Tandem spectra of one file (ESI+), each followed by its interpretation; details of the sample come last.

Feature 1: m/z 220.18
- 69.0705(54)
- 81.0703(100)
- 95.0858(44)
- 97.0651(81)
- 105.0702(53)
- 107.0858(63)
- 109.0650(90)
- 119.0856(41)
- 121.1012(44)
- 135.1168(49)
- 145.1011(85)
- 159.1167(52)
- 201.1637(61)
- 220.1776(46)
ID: By mass alone: 159.1167 C12H15+, 145.1011 C11H13+, 135.1168 C10H15+, 121.1012 C9H13+, 119.0856 C9H11+, 107.0858 C8H11+, 105.0702 C8H9+, 95.0858 C7H11+, 81.0703 C6H9+, 69.0705 C5H9+. No formula scored well. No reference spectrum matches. Eluted at 373 s.

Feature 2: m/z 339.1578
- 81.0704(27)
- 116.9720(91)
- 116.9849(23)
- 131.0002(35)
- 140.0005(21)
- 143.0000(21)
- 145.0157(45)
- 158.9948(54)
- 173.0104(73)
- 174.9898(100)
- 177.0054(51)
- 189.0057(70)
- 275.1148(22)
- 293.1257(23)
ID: By mass alone: 81.0704 C6H9+. No formula scored well. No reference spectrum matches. Eluted at 374 s.

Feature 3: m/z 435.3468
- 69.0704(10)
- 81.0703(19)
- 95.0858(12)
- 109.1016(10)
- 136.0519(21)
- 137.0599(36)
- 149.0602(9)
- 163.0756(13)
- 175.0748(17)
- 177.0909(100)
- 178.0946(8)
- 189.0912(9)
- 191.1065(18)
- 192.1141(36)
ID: By mass alone: 137.0599 C8H9O2+, 109.1016 C8H13+, 95.0858 C7H11+, 81.0703 C6H9+, 69.0704 C5H9+. No formula scored well. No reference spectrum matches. Eluted at 374 s.

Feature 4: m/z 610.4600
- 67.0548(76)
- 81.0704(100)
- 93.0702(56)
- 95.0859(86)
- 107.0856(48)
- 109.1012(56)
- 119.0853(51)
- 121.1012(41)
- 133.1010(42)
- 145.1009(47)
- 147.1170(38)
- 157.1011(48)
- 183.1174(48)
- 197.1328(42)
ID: By mass alone: 157.1011 C12H13+, 147.1170 C11H15+, 133.1010 C10H13+, 121.1012 C9H13+, 119.0853 C9H11+, 109.1012 C8H13+, 107.0856 C8H11+, 95.0859 C7H11+, 93.0702 C7H9+, 81.0704 C6H9+, 67.0548 C5H7+. No formula scored well. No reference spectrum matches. Eluted at 377 s.

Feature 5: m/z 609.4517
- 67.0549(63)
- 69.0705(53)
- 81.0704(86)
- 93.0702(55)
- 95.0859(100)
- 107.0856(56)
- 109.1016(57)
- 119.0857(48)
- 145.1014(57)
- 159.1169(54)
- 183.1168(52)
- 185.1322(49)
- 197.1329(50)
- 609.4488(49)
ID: By mass alone: 159.1169 C12H15+, 145.1014 C11H13+, 119.0857 C9H11+, 109.1016 C8H13+, 107.0856 C8H11+, 95.0859 C7H11+, 93.0702 C7H9+, 81.0704 C6H9+. No formula scored well. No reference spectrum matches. Eluted at 377 s.

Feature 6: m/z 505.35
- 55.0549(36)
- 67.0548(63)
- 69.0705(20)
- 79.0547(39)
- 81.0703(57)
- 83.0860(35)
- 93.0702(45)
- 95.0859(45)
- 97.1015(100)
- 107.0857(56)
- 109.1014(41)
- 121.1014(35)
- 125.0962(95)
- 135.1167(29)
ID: By mass alone: 135.1167 C10H15+, 125.0962 C8H13O+, 121.1014 C9H13+, 109.1014 C8H13+, 107.0857 C8H11+, 97.1015 C7H13+, 95.0859 C7H11+, 93.0702 C7H9+, 83.0860 C6H11+, 81.0703 C6H9+, 79.0547 C6H7+, 67.0548 C5H7+. No formula scored well. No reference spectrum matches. Eluted at 377 s.

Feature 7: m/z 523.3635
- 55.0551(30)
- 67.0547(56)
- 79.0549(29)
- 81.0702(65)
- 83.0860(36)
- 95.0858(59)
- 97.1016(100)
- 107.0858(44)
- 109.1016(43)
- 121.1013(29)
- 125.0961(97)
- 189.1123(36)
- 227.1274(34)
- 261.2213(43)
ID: By mass alone: 125.0961 C8H13O+, 121.1013 C9H13+, 109.1016 C8H13+, 107.0858 C8H11+, 97.1016 C7H13+, 95.0858 C7H11+, 83.0860 C6H11+, 81.0702 C6H9+, 67.0547 C5H7+. No formula scored well. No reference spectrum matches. Eluted at 377 s.

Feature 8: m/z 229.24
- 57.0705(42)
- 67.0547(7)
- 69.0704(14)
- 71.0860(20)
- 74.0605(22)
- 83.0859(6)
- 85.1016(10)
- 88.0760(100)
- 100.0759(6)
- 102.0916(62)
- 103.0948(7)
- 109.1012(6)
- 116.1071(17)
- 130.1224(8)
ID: No formula scored well. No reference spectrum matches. Eluted at 379 s.

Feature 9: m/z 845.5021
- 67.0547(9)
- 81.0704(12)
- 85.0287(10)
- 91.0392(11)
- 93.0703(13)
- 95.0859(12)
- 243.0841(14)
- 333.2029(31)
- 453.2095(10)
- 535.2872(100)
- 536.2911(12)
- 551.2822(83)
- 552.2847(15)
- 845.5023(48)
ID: By mass alone: 95.0859 C7H11+, 93.0703 C7H9+, 91.0392 C3H7O3+, 85.0287 C4H5O2+, 81.0704 C6H9+, 67.0547 C5H7+. No formula scored well. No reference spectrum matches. Eluted at 380 s.

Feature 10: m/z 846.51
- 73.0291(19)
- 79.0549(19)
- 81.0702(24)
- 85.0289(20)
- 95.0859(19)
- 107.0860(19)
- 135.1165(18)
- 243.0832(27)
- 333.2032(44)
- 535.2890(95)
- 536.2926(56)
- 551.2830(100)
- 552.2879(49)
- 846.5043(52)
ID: By mass alone: 135.1165 C10H15+, 107.0860 C8H11+, 95.0859 C7H11+, 85.0289 C4H5O2+, 81.0702 C6H9+. No formula scored well. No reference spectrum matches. Eluted at 381 s.

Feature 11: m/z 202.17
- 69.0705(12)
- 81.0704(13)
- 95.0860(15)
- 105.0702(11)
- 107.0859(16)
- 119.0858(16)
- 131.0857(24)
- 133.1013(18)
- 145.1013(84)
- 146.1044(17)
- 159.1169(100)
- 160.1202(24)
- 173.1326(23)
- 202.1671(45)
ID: By mass alone: 173.1326 C13H17+, 159.1169 C12H15+, 145.1013 C11H13+, 133.1013 C10H13+, 131.0857 C10H11+. No formula scored well. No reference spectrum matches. Eluted at 381 s.

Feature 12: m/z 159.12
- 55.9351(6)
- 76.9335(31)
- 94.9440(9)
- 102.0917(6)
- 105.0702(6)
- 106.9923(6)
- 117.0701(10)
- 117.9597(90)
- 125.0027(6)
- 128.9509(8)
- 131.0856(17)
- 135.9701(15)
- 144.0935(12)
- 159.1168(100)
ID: No formula scored well. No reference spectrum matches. Eluted at 381 s.

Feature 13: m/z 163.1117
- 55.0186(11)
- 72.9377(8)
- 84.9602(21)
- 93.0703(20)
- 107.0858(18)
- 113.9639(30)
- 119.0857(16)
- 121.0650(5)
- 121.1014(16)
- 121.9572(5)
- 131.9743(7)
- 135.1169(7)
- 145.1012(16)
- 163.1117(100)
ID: By mass alone: 145.1012 C11H13+, 135.1169 C10H15+, 121.1014 C9H13+, 121.0650 C8H9O+, 119.0857 C9H11+, 107.0858 C8H11+, 93.0703 C7H9+. No formula scored well. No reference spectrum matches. Eluted at 381 s.

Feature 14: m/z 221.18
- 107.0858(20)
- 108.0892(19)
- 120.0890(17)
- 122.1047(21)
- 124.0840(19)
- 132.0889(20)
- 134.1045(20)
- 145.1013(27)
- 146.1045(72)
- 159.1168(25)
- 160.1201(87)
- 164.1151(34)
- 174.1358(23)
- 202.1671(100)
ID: No formula scored well. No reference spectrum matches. Eluted at 382 s.

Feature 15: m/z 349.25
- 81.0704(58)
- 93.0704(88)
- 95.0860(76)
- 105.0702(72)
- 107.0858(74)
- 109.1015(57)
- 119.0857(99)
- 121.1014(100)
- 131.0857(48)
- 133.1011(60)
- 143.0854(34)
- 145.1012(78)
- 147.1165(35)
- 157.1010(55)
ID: By mass alone: 157.1010 C12H13+, 145.1012 C11H13+, 143.0854 C11H11+, 133.1011 C10H13+, 131.0857 C10H11+, 121.1014 C9H13+, 119.0857 C9H11+, 109.1015 C8H13+, 107.0858 C8H11+, 105.0702 C8H9+, 95.0860 C7H11+, 93.0704 C7H9+, 81.0704 C6H9+. No formula scored well. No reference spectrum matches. Eluted at 382 s.

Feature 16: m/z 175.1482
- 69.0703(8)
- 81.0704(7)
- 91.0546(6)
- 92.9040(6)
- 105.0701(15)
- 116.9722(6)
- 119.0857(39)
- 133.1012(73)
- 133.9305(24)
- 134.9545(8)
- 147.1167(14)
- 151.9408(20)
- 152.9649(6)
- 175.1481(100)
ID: By mass alone: 147.1167 C11H15+, 133.1012 C10H13+, 119.0857 C9H11+, 105.0701 C8H9+, 91.0546 C7H7+, 81.0704 C6H9+, 69.0703 C5H9+. No formula scored well. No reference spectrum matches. Eluted at 382 s.

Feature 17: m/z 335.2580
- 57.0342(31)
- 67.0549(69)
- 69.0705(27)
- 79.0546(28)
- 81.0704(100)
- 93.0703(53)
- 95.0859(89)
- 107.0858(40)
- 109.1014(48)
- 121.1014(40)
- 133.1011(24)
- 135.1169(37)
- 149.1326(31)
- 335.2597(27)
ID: By mass alone: 149.1326 C11H17+, 135.1169 C10H15+, 133.1011 C10H13+, 121.1014 C9H13+, 109.1014 C8H13+, 107.0858 C8H11+, 95.0859 C7H11+, 93.0703 C7H9+, 81.0704 C6H9+, 79.0546 C6H7+. No formula scored well. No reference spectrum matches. Eluted at 393 s.

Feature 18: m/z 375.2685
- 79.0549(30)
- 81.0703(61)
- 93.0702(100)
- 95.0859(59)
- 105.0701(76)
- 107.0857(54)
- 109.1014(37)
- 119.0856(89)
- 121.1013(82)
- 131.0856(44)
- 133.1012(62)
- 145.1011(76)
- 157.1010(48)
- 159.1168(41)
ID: By mass alone: 159.1168 C12H15+, 157.1010 C12H13+, 145.1011 C11H13+, 133.1012 C10H13+, 131.0856 C10H11+, 121.1013 C9H13+, 119.0856 C9H11+, 109.1014 C8H13+, 107.0857 C8H11+, 105.0701 C8H9+, 95.0859 C7H11+, 93.0702 C7H9+, 81.0703 C6H9+. No formula scored well. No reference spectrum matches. Eluted at 395 s.

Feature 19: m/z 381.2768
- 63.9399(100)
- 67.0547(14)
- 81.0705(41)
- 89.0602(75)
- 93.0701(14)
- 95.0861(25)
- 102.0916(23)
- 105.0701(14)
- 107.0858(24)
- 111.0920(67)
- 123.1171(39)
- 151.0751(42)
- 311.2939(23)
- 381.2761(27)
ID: By mass alone: 123.1171 C9H15+, 111.0920 C6H11N2+, 107.0858 C8H11+, 105.0701 C8H9+, 102.0916 C5H12NO+, 95.0861 C7H11+, 93.0701 C7H9+, 89.0602 C4H9O2+, 81.0705 C6H9+, 67.0547 C5H7+. No formula scored well. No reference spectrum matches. Eluted at 398 s.

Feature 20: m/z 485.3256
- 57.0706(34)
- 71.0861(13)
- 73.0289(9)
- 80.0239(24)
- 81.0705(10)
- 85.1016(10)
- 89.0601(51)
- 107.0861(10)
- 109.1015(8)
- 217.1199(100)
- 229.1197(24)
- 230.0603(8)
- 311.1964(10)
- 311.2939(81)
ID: By mass alone: 109.1015 C8H13+, 107.0861 C8H11+, 89.0601 C4H9O2+, 85.1016 C6H13+, 80.0239 C3H2N3+, 73.0289 C3H5O2+, 71.0861 C5H11+. No formula scored well. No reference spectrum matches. Eluted at 398 s.

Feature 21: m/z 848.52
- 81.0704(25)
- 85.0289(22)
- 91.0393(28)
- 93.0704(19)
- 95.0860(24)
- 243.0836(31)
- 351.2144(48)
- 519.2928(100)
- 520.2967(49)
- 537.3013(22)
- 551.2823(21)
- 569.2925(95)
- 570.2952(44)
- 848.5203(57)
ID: Ion C45H76NaO13+, likely [M+Na]+ of C45H76O13; structure open. What was isolated is the M+1 isotope of that ion. Confidence 0.71. Eluted at 399 s.

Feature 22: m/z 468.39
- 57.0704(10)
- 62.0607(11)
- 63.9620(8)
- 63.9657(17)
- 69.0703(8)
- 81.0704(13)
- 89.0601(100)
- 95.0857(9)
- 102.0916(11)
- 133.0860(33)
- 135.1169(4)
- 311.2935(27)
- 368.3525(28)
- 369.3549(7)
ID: By mass alone: 133.0860 C6H13O3+, 102.0916 C5H12NO+, 95.0857 C7H11+, 89.0601 C4H9O2+, 81.0704 C6H9+, 69.0703 C5H9+, 57.0704 C4H9+. No formula scored well. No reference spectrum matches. Eluted at 400 s.

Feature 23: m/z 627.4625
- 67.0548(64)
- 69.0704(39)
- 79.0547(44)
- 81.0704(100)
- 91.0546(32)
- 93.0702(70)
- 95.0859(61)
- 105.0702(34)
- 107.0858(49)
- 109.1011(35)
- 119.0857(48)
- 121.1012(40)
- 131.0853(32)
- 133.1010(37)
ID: By mass alone: 133.1010 C10H13+, 131.0853 C10H11+, 121.1012 C9H13+, 119.0857 C9H11+, 109.1011 C8H13+, 107.0858 C8H11+, 105.0702 C8H9+, 95.0859 C7H11+, 93.0702 C7H9+, 91.0546 C7H7+, 81.0704 C6H9+, 79.0547 C6H7+, 69.0704 C5H9+, 67.0548 C5H7+. No formula scored well. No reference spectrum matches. Eluted at 400 s.

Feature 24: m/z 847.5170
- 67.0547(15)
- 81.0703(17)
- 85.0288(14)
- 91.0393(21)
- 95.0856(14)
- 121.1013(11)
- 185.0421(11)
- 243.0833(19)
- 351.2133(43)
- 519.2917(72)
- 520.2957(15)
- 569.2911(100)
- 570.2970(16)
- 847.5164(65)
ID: By mass alone: 121.1013 C9H13+, 95.0856 C7H11+, 91.0393 C3H7O3+, 85.0288 C4H5O2+, 81.0703 C6H9+, 67.0547 C5H7+. No formula scored well. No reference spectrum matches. Eluted at 401 s.

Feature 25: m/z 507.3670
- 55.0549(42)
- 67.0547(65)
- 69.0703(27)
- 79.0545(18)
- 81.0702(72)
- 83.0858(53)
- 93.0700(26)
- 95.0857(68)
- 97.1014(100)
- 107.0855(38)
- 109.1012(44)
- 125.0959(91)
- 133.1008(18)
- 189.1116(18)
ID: By mass alone: 125.0959 C8H13O+, 109.1012 C8H13+, 107.0855 C8H11+, 97.1014 C7H13+, 95.0857 C7H11+, 93.0700 C7H9+, 83.0858 C6H11+, 81.0702 C6H9+, 79.0545 C6H7+, 69.0703 C5H9+, 67.0547 C5H7+. No formula scored well. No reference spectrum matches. Eluted at 402 s.

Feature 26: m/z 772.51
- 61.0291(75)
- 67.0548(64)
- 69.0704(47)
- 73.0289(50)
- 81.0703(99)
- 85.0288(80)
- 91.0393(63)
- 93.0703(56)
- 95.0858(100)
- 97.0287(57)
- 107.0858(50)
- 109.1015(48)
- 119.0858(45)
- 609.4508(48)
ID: By mass alone: 119.0858 C9H11+, 109.1015 C8H13+, 107.0858 C8H11+, 97.0287 C5H5O2+, 95.0858 C7H11+, 93.0703 C7H9+, 91.0393 C3H7O3+, 85.0288 C4H5O2+, 81.0703 C6H9+, 73.0289 C3H5O2+, 69.0704 C5H9+, 67.0548 C5H7+. No formula scored well. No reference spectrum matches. Eluted at 402 s.

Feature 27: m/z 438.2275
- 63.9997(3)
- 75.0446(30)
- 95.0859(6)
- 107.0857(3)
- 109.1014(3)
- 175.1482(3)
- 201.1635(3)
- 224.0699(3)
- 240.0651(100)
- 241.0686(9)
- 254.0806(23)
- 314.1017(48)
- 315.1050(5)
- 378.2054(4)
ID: By mass alone: 95.0859 C7H11+, 75.0446 C3H7O2+. No formula scored well. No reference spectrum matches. Eluted at 403 s.

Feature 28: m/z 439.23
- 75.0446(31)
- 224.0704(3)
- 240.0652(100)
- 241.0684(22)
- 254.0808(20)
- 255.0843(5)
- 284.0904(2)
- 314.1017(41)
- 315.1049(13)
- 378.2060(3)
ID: Ion formula probably C26H32NO5+. What was isolated is the M+1 isotope of that ion. Confidence 0.74. Eluted at 403 s.

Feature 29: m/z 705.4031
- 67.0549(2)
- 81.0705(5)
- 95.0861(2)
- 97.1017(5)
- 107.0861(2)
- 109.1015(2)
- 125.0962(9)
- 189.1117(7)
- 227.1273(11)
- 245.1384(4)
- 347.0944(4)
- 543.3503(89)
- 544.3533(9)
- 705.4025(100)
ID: By mass alone: 125.0962 C8H13O+, 97.1017 C7H13+. No formula scored well. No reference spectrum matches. Eluted at 405 s.

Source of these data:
Organism or sample type: Euphorbiaceae
Acquired on: Q-Exactive Plus
Preparation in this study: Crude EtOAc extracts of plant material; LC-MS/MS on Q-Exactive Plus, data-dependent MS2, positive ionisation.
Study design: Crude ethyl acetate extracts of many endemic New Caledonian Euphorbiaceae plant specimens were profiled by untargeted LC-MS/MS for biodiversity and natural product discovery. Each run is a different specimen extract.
Extract: ethyl acetate
Setting: New Caledonia
Material: plant crude extract
Method: Q-Exactive Plus, ddMS2, positive mode
Study: New Caledonian Euphorbiaceae part2
MassIVE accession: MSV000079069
